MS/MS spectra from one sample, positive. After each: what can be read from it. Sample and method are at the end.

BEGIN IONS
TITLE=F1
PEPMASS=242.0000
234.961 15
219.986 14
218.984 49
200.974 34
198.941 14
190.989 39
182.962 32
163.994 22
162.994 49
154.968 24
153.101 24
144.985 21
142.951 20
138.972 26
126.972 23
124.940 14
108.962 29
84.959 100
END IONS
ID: Reads as inorganic or metal-containing ion. Retention 0.3 min.

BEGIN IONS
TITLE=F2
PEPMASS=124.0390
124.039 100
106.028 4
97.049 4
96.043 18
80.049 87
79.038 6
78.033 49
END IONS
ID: Precursor loses CO to 96.043, CO2 to 80.049, CH2O2 to 78.033. Fragments: 80.049 C5H6N+, 78.033 C5H4N+. [M+H]+ of C6H5NO2, probably nicotinic acid, O=C(O)c1cccnc1. Likely class: Pyridines and derivatives. Retention 0.4 min.
Structure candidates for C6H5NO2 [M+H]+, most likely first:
0.89 nicotinic acid, O=C(O)c1cccnc1
0.11 not listed

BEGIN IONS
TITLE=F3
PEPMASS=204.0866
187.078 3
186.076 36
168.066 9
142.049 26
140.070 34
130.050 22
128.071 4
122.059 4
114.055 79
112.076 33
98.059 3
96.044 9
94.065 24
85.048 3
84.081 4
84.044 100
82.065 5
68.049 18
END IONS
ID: Precursor loses H2O to 186.076, CH2O2 + H2O to 140.070. [M+H]+ of C8H13NO5; best candidate, uncertain: 1-(2,3-dihydroxypropyl)-5-oxopyrrolidine-2-carboxylic acid, O=C(O)C1CCC(=O)N1CC(O)CO. Likely class: Carboxylic acids and derivatives. Retention 0.4 min.
Structure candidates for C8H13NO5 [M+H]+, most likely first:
0.52 1-(2,3-dihydroxypropyl)-5-oxopyrrolidine-2-carboxylic acid, O=C(O)C1CCC(=O)N1CC(O)CO
0.04 3-hydroxy-2-(4-hydroxy-2-oxopyrrolidin-1-yl)butanoic acid, CC(O)C(C(=O)O)N1CC(O)CC1=O
0.03 O=C(O)CN1C(=O)CCC1C(O)CO (in silico)
0.41 not listed

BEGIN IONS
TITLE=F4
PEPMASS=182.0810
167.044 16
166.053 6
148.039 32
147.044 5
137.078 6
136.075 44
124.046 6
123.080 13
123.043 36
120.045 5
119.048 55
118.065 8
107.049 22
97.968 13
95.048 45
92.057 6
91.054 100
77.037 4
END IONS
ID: Precursor loses CH2O2 to 136.075, C2H5NO2 to 107.049. Fragments: 136.075 C8H10NO+, 119.048 C8H7O+, 95.048 C6H7O+, 91.054 C7H7+. [M+H]+ of C9H11NO3, probably Tyrosine, NC(Cc1ccc(O)cc1)C(=O)O. Likely class: Carboxylic acids and derivatives. Retention 0.5 min.
Structure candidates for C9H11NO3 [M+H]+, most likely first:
0.86 Tyrosine, NC(Cc1ccc(O)cc1)C(=O)O
0.14 not listed

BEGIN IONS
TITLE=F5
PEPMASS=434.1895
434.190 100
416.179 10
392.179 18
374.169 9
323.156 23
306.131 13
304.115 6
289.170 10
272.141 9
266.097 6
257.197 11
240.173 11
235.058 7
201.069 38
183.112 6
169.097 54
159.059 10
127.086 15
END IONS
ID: Precursor loses H2O to 416.179, C2H2O to 392.179, C2H4O2 to 374.169. Peaks explained: 392.179 C15H30N5O3S2+, 306.131 C12H24N3O2S2+, 257.197 C12H25N4O2+, 240.173 C12H22N3O2+, 169.097 C8H13N2O2+, 127.086 C6H11N2O+. C17H32N5O4S2+; most likely C17H31N5O4S2 as [M+H]+. No structure assigned. Likely class: Carboxylic acids and derivatives. Retention 0.5 min.

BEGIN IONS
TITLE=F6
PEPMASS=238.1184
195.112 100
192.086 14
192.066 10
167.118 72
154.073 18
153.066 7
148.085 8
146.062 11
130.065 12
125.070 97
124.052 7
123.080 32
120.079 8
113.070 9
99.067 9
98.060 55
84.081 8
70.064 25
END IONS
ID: Precursor loses HNCO to 195.112. Best ion formula, uncertain: C11H16N3O3+. Retention 0.6 min.

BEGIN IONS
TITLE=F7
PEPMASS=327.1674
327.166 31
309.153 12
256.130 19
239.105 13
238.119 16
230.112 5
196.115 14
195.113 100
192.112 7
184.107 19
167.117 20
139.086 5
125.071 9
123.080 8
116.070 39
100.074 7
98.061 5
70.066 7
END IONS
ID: Main product ions: 195.113 C10H15N2O2+, 167.117 C9H15N2O+, 116.070 C5H10NO2+. C14H23N4O5+; most likely C14H22N4O5 as [M+H]+. No structure assigned. Retention 0.7 min.
Structure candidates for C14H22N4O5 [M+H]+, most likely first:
0.05 Pro-Asn-Pro, NC(=O)CC(NC(=O)C1CCCN1)C(=O)N1CCCC1C(=O)O
0.05 Asn-Pro-Pro, NC(=O)CC(N)C(=O)N1CCCC1C(=O)N1CCCC1C(=O)O
0.90 not listed

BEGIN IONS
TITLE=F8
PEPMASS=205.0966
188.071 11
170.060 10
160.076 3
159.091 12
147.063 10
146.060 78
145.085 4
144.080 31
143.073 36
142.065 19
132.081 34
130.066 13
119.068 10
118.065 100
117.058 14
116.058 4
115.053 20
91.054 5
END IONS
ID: Precursor loses NH3 to 188.071, CH2O2 to 159.091, C2H5NO2 to 130.066. [M+H]+ of C11H12N2O2, probably Tryptophan, NC(Cc1c[nH]c2ccccc12)C(=O)O. Likely class: Indoles and derivatives. Retention 1.1 min.
Structure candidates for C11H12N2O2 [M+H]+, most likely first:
0.72 Tryptophan, NC(Cc1c[nH]c2ccccc12)C(=O)O
0.28 not listed

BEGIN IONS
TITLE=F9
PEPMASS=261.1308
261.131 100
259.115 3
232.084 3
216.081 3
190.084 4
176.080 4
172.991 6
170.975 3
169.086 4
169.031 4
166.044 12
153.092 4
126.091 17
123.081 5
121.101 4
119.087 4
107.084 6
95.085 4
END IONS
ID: Best ion formula, uncertain: C10H22NaO6+. This ion alone may not settle the call. Retention 1.1 min.

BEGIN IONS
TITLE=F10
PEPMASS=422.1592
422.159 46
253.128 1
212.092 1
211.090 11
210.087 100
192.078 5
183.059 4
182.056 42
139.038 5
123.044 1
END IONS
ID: [M+H]+ of C19H24ClN5O4; best candidate, uncertain: O=c1n(CCCN2CCN(c3ccc(O)c(Cl)c3)CC2)nc2n1C=CC(O)C2O. Likely class: Diazinanes. Retention 1.4 min.
Structure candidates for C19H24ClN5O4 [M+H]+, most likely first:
0.50 O=c1n(CCCN2CCN(c3ccc(O)c(Cl)c3)CC2)nc2n1C=CC(O)C2O
0.50 not listed

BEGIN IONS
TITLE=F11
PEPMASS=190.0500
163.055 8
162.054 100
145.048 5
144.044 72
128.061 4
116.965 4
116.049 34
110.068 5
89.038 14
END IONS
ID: Precursor loses CO to 162.054, CH2O2 to 144.044, C2H2O3 to 116.049. Fragments: 162.054 C9H8NO2+, 144.044 C9H6NO+. [M+H]+ of C10H7NO3, probably Kynurenic acid, O=C(O)c1cc(=O)c2ccccc2[nH]1. Likely class: Quinolines and derivatives. Retention 1.4 min.
Structure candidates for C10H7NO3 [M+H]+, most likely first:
0.78 Kynurenic acid, O=C(O)c1cc(=O)c2ccccc2[nH]1
0.05 8-hydroxy-2-quinolinecarboxylic acid, O=C(O)c1ccc2cccc(O)c2n1
0.17 not listed

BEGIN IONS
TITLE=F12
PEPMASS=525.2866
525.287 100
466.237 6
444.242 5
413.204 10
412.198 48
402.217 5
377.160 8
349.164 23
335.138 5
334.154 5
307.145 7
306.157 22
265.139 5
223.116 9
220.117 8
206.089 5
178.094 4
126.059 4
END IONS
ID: Best ion formula, uncertain: C22H46NaO12+. This ion alone may not settle the call. Retention 3.7 min.

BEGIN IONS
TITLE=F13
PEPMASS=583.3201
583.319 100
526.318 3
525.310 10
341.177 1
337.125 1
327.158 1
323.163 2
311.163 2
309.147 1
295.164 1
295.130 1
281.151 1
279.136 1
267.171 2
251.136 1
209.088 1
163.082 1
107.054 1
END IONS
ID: Best ion formula, uncertain: C32H48NaO8+. A better scan would help confirm this. Retention 3.9 min.

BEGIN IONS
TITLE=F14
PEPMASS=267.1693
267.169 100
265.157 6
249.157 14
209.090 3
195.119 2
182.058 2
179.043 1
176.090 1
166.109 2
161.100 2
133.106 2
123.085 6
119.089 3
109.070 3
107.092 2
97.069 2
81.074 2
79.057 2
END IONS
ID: Precursor loses H2O to 249.157. Best ion formula, uncertain: C12H24N2NaO3+. This ion alone may not settle the call. Retention 3.9 min.

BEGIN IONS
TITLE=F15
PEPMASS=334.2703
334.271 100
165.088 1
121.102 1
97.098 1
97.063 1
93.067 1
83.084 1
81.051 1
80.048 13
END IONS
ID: Main product ions: 121.102 C9H13+, 83.084 C6H11+, 80.048 C5H6N+. Likely 16-pyridin-1-ium-1-ylhexadecanoic acid, O=C(O)CCCCCCCCCCCCCCC[n+]1ccccc1 or a close isomer (C21H36NO2, [M]+). Retention 5.3 min.
Structure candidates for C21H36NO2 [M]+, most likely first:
0.71 16-pyridin-1-ium-1-ylhexadecanoic acid, O=C(O)CCCCCCCCCCCCCCC[n+]1ccccc1
0.29 not listed

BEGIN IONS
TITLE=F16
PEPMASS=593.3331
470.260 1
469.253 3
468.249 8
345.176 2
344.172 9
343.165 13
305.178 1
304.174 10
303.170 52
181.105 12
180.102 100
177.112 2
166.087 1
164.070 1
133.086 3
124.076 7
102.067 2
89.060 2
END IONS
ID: Fragments: 180.102 C10H14NO2+, 124.076 C7H10NO+. [M+H]+ of C33H44N4O6; best candidate, uncertain: Urobilinogen, CCC1=C(C)C(Cc2[nH]c(Cc3[nH]c(CC4NC(=O)C(C)=C4CC)c(C)c3CCC(=O)O)c(CCC(=O)O)c2C)NC1=O. Likely class: Tetrapyrroles and derivatives. Retention 5.4 min.
Structure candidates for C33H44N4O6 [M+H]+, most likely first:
0.65 Urobilinogen, CCC1=C(C)C(Cc2[nH]c(Cc3[nH]c(CC4NC(=O)C(C)=C4CC)c(C)c3CCC(=O)O)c(CCC(=O)O)c2C)NC1=O
0.06 CCC1=C(C)C(Cc2[nH]c(Cc3[nH]c(CC4NC(=O)C(CC)=C4C)c(C)c3CCC(=O)O)c(CCC(=O)O)c2C)NC1=O
0.29 not listed

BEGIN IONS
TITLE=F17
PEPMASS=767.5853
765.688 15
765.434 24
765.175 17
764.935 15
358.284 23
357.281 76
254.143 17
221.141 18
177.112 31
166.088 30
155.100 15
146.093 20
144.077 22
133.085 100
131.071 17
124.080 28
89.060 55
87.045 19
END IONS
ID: Best ion formula, uncertain: C48H79O7+. This ion alone may not settle the call. Retention 5.4 min.

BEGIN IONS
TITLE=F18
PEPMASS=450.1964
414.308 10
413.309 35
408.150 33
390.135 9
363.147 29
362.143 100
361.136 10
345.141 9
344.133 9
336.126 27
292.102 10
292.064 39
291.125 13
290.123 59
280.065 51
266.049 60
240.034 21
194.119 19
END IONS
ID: Precursor loses C3H6 to 408.150. Best ion formula, uncertain: C23H32NO6S+. Retention 5.5 min.

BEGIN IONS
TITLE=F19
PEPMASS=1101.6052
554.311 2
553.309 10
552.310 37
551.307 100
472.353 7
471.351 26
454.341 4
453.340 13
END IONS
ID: Best ion formula, uncertain: C60H93O14S2+. This ion alone may not settle the call. Some main peaks are unassigned, so the spectrum may be mixed. Retention 5.7 min.

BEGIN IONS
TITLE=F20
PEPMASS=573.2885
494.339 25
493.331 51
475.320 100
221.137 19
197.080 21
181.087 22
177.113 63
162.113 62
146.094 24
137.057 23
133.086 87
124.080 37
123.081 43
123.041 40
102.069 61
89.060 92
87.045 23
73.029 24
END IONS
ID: Precursor loses SO3 to 493.331. C30H46NaO7S+; most likely C30H46O7S as [M+Na]+. No structure assigned. A better scan would help confirm this. Retention 5.7 min.

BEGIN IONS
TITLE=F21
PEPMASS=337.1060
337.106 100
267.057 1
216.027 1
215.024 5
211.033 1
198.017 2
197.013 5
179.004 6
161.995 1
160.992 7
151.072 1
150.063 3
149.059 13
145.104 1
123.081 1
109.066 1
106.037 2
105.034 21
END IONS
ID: [M+Na]+ of C18H18O5, probably Diethylene glycol dibenzoate, O=C(OCCOCCOC(=O)c1ccccc1)c1ccccc1. Likely class: Benzene and substituted derivatives. Retention 6.0 min.
Structure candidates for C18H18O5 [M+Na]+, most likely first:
0.86 Diethylene glycol dibenzoate, O=C(OCCOCCOC(=O)c1ccccc1)c1ccccc1
0.14 not listed

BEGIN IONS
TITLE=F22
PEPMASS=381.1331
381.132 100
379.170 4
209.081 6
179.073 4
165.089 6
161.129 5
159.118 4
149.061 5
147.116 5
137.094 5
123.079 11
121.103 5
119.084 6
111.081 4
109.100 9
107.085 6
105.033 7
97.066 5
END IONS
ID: Best ion formula, uncertain: C17H21N2O8+. The call may need more than this one scan. Retention 6.0 min.

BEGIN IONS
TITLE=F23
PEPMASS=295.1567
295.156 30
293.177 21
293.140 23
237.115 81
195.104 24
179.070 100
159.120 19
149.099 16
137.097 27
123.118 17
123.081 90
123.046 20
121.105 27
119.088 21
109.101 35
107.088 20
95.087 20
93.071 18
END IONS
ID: Precursor loses C6H10O4 to 149.099. Best ion formula, uncertain: C16H23O5+. May be an in-source fragment. Retention 10.3 min.

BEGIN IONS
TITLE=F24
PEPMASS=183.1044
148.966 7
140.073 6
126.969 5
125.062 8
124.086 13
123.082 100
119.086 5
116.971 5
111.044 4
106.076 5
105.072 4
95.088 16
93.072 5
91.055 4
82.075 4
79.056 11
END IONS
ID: Composition C10H15O3+; not identified further. Some main peaks are unassigned, so the spectrum may be mixed. Retention 10.9 min.

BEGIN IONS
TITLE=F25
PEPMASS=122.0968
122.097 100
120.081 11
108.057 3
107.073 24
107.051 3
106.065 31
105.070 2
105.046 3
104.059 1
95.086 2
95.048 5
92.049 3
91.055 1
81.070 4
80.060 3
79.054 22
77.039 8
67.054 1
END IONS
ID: Precursor loses C2H7N to 77.039. C8H12N+; most likely C8H11N as [M+H]+. No structure assigned. Retention 13.2 min.
Structure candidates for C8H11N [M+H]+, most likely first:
0.21 2,4,6-Trimethylpyridine, Cc1cc(C)nc(C)c1
0.04 3,5-Xylidine, Cc1cc(C)cc(N)c1
0.03 2,3-Xylidine, Cc1cccc(N)c1C
0.03 2,4-Dimethylaniline, Cc1ccc(N)c(C)c1
0.69 not listed

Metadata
Organism: Homo sapiens
Acquired on: maXis
Preparation in this study: Dry fecal swabs extracted with 90% ethanol, resuspended in 50% methanol; internal standards sulfonamides; C18 reverse-phase UHPLC, Bruker maXis Impact HD, positive ESI.
Material: feces (swab extract)
Extract: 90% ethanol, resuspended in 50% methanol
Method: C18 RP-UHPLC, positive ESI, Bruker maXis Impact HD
Title: feeding study
